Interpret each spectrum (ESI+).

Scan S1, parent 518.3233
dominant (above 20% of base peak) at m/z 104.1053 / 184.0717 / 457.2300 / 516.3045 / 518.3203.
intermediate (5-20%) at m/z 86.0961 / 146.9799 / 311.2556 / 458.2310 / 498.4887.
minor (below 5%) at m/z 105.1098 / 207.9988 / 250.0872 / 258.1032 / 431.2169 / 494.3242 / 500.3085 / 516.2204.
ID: C26H49NO7P+; most likely C26H48NO7P as [M+H]+. No structure assigned. Eluted at 7.9 min.

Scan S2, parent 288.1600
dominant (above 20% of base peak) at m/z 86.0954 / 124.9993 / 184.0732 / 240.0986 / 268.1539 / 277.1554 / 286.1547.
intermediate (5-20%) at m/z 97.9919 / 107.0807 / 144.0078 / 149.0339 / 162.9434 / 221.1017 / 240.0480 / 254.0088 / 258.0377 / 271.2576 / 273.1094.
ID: Losses from the precursor: HF to 268.1539. Small ions: 86.0954 C5H12N+. Eluted at 8.3 min.

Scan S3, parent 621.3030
dominant (above 20% of base peak) at m/z 361.2733 [C23H37O3+] / 362.2763.
intermediate (5-20%) at m/z 155.0108 / 173.0180 / 203.1779 [C15H23+] / 261.0346 [C6H14O9P+] / 269.2271 [C20H29+] / 287.2360 [C20H31O+] / 288.2369 / 317.0583 / 335.0754 [C16H15O8+] / 603.2874 [C29H48O11P+].
minor (below 5%) at m/z 98.9829 / 133.0988 / 147.1139 / 189.1614 [C14H21+] / 270.2307 / 604.2928.
ID: Probably LPI 20:4, C29H49O12P, as [M+H]+. Estimated probability 0.87. Eluted at 8.2 min.

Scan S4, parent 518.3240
dominant (above 20% of base peak) at m/z 104.1060 [C5H14NO+] / 184.0727 [C5H15NO4P+] / 518.3230 [precursor].
intermediate (5-20%) at m/z 124.9993 [C2H6O4P+] / 500.3143 [C26H47NO6P+].
minor (below 5%) at m/z 86.0954 / 105.1095 / 146.9821 / 166.0618 / 185.0744 / 258.1073 [C8H21NO6P+] / 311.2625 / 335.2574 [C21H35O3+] / 431.2161 / 516.3140.
ID: C26H49NO7P+; most likely C26H48NO7P as [M+H]+. No structure assigned. Class: Glycerophospholipids. Estimated probability 0.87. Eluted at 7.9 min.

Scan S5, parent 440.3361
dominant (above 20% of base peak) at m/z 85.0273 [C4H5O2+] / 440.3370 [precursor].
intermediate (5-20%) at m/z 438.1929.
minor (below 5%) at m/z 95.0824 / 103.0383 [C4H7O3+] / 131.0826 / 144.0988 / 145.0486 [C6H9O4+] / 146.0592 [C9H8NO+] / 172.0647 / 193.0183 / 200.0006 / 214.0053 / 261.2243 / 356.9844 / 363.2522 [C22H35O4+] / 397.9013 / 437.1911.
ID: Best ion formula, uncertain: C25H46NO5+. Class: Fatty Acyls. Estimated probability 0.62. Eluted at 7.8 min.

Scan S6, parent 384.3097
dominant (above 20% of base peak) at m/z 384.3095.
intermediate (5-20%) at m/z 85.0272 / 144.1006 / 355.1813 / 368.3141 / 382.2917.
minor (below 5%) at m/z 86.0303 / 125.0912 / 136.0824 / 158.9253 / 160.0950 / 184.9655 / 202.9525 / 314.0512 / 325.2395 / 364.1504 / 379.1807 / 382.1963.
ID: Best ion formula, uncertain: C22H42NO4+. Eluted at 7.9 min.

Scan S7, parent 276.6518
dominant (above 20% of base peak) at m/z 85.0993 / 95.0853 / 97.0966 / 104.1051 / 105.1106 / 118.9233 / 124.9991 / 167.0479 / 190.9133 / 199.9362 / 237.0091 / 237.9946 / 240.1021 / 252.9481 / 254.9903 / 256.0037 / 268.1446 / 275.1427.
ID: Not annotated. Eluted at 8.4 min.

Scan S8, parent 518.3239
dominant (above 20% of base peak) at m/z 104.1043 / 184.0717 [C5H15NO4P+] / 335.2573 [C21H35O3+] / 518.3197 [precursor].
intermediate (5-20%) at m/z 88.0373 [C3H6NO2+] / 106.0471 / 163.1465 [C12H19+] / 173.0212 / 243.2034 / 261.2187 [C18H29O+] / 336.2623 / 348.2475 / 479.2171 / 498.5020 / 500.3131 [C26H47NO6P+] / 502.2637 / 508.2411 / 516.3043.
ID: Tentatively the lipid LPC 18:3 (C26H48NO7P, [M+H]+). Estimated probability 0.58. Eluted at 7.8 min.

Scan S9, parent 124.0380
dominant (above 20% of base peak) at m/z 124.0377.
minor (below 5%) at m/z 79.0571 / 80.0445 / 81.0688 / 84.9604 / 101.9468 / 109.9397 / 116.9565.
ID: Best ion formula, uncertain: C6H6NO2+. This scan alone may not settle the call. Eluted at 8.3 min.

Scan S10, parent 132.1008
dominant (above 20% of base peak) at m/z 86.0957 [C5H12N+] / 132.1015 [precursor].
intermediate (5-20%) at m/z 101.0083.
ID: C6H14NO2+; most likely C6H13NO2 as [M+H]+. No structure assigned. Class: Carboxylic acids and derivatives. This scan alone may not settle the call. Estimated probability 0.92. Eluted at 8.0 min.
Candidates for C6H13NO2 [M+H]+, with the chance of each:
19% Isoleucine, CCC(C)C(N)C(=O)O
4% Leucine, CC(C)CC(N)C(=O)O
77% something else

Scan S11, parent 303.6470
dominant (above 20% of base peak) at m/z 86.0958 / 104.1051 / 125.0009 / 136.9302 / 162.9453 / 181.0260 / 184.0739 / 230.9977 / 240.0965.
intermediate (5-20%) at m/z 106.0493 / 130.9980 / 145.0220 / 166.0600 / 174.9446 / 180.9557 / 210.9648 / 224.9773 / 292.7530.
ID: Small ions: 86.0958 C5H12N+. Eluted at 8.1 min.

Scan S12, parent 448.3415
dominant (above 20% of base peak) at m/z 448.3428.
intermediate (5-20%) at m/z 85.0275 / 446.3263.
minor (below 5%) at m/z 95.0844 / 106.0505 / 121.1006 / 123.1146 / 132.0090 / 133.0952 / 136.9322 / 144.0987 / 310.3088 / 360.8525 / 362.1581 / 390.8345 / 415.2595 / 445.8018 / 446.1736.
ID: Best ion formula, uncertain: C27H46NO4+. Eluted at 8.4 min.

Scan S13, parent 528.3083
dominant (above 20% of base peak) at m/z 387.2878 [C25H39O3+] / 526.2904 / 528.3094 [precursor].
intermediate (5-20%) at m/z 131.0823 / 184.0720 [C5H15NO4P+] / 356.2896 / 369.2069 / 385.2702 / 386.2786 [C21H41NO3P+] / 388.2958 [C21H43NO3P+] / 449.1848 / 454.3007 / 483.2462 [C25H40O7P+] / 500.7640 / 505.2021 / 510.2902 [C27H45NO6P+] / 523.2088.
minor (below 5%) at m/z 467.2466.
ID: Best ion formula, uncertain: C27H47NO7P+. Class: Glycerophospholipids. Estimated probability 0.80. Eluted at 8.4 min.

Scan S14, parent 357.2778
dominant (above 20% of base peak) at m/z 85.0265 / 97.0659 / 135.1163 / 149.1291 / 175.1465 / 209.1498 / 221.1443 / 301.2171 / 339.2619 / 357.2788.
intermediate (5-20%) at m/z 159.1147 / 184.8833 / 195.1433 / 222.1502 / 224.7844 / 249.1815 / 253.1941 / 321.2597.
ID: Best ion formula, uncertain: C24H37O2+. Much of the strong signal is not assigned to this ion. Eluted at 7.8 min.

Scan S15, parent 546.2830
dominant (above 20% of base peak) at m/z 184.0725 [C5H15NO4P+] / 544.3396.
intermediate (5-20%) at m/z 124.9987 [C2H6O4P+] / 185.0764 / 361.2734 [C23H37O3+].
minor (below 5%) at m/z 86.0958.
ID: Tentatively the lipid LPC 18:5;O2 (C26H44NO9P, [M+H]+). Estimated probability 0.54. Eluted at 8.1 min.

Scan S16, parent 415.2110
dominant (above 20% of base peak) at m/z 119.0843 [C9H11+] / 135.0800 [C9H11O+] / 415.2108 [precursor].
intermediate (5-20%) at m/z 85.0265 [C4H5O2+] / 95.0854 [C7H11+] / 120.0872 / 128.9429 / 129.0528 [C6H9O3+] / 184.0701 / 206.1860 / 263.1194 / 321.2069 / 357.2585 / 367.0751 / 382.1945 / 387.1509 / 394.1164 / 413.2940.
ID: Best ion formula, uncertain: C24H31O6+. Estimated probability 0.87. Eluted at 8.0 min.

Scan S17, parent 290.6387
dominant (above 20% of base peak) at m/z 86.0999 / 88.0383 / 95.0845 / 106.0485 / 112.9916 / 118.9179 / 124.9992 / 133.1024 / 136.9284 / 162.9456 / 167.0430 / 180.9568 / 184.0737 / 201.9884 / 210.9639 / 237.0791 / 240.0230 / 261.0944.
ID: Small ions: 88.0383 C3H6NO2+. Eluted at 7.8 min.

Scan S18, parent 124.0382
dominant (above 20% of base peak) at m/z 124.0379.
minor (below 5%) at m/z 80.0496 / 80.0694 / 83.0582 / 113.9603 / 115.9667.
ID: Best ion formula, uncertain: C6H6NO2+. Eluted at 8.4 min.

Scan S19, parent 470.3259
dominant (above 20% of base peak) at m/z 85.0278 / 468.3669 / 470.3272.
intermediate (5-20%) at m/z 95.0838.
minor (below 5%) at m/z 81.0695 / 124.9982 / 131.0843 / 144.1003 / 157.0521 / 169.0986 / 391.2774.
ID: Ion formula C29H44NO4+; adduct and structure open. Eluted at 8.4 min.

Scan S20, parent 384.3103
dominant (above 20% of base peak) at m/z 85.0274 [C4H5O2+] / 384.3102 [precursor].
minor (below 5%) at m/z 104.1087 / 144.1024 / 151.0046 / 161.1284 / 169.1014 [C13H13+] / 276.0926 / 294.2419 [C18H32NO2+] / 305.0732 / 318.0280 / 323.2485 / 325.2398 / 342.1796 / 349.2807 / 367.2715 / 382.2423 / 382.2853.
ID: Best ion formula, uncertain: C22H42NO4+. Class: Fatty Acyls. Estimated probability 0.61. Eluted at 7.9 min.

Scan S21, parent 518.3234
dominant (above 20% of base peak) at m/z 104.1052 [C5H14NO+] / 184.0721 [C5H15NO4P+] / 518.3219 [precursor].
intermediate (5-20%) at m/z 124.9998 [C2H6O4P+] / 146.9810 / 166.0632 / 185.0746 / 311.2581 [C19H35O3+] / 335.2579 [C21H35O3+] / 461.2061 / 477.1703 / 479.2136 / 516.3011.
minor (below 5%) at m/z 88.0387 / 136.9271 / 264.2726 / 478.1740 / 500.3022.
ID: Tentatively the lipid LPC 18:3 (C26H48NO7P, [M+H]+). Estimated probability 0.58. Eluted at 7.8 min.

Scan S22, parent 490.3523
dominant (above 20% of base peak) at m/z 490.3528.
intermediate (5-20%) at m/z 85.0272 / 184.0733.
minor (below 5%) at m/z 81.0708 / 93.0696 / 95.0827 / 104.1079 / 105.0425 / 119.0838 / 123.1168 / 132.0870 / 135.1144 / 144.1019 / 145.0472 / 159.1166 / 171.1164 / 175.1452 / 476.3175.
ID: Small ions: 171.1164 C13H15+, 159.1166 C12H15+, 144.1019 C7H14NO2+, 123.1168 C9H15+, 93.0696 C7H9+. Eluted at 8.0 min.

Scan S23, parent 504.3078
dominant (above 20% of base peak) at m/z 363.2878 [C23H39O3+] / 504.3080 [precursor].
intermediate (5-20%) at m/z 486.2973 [C25H45NO6P+].
minor (below 5%) at m/z 104.1064 [C5H14NO+] / 107.0843 / 109.0997 / 163.1491 / 173.0196 [C3H10O6P+] / 184.0724 [C5H15NO4P+] / 216.0625 / 289.2534 / 332.2939 [C22H38NO+] / 364.2914 / 443.2516 / 459.2458 / 461.2667 [C23H42O7P+] / 487.3034 / 496.3374.
ID: Best ion formula, uncertain: C25H47NO7P+. Class: Glycerophospholipids. Estimated probability 0.84. Eluted at 8.4 min.

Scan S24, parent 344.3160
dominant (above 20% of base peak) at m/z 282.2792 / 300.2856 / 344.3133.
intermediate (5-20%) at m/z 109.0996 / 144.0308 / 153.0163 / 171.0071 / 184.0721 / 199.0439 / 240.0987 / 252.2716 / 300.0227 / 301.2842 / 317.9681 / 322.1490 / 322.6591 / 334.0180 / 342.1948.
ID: Best ion formula, uncertain: C20H42NO3+. Eluted at 8.3 min.

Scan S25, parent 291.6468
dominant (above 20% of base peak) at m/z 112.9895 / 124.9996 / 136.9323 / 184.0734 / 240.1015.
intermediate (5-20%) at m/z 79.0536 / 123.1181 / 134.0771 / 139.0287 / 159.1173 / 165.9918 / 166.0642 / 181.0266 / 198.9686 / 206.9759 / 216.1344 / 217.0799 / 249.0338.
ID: Small ions: 79.0536 C6H7+. Eluted at 8.1 min.

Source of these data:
Organism: Mus musculus
Mass spectrometer: Bruker impact HD (Q-TOF)
Study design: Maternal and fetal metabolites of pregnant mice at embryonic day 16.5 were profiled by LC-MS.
Sample metadata: time: embryonic day 16.5
Project: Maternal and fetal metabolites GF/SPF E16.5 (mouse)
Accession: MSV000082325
